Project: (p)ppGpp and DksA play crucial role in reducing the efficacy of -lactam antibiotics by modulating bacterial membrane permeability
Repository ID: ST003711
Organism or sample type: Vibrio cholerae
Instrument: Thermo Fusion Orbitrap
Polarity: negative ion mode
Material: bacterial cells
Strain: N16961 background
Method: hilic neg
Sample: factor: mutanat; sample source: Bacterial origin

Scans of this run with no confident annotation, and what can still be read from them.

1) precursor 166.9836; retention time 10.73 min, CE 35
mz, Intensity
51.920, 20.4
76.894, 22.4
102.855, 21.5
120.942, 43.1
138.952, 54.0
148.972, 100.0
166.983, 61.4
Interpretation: Likely inorganic or metal-containing ion. This scan alone may not settle the call. Estimated probability 0.78.

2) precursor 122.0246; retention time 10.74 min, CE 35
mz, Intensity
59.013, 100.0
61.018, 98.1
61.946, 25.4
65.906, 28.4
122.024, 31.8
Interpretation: The ion is C6H4NO2-. This scan alone may not settle the call.

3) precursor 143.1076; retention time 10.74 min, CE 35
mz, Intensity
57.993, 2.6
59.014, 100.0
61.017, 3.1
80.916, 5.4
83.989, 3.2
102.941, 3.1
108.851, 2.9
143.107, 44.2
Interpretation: C8H15O2-; most likely C8H16O2 as [M-H]-. No structure assigned. This scan alone may not settle the call. Estimated probability 0.73.
Annotated peaks: 59.014 C2H3O2-; 143.107 C8H15O2- precursor
Chance of each structure for C8H16O2 [M-H]-: Hexyl acetate, CCCCCCOC(C)=O: 0.22; none of these: 0.78
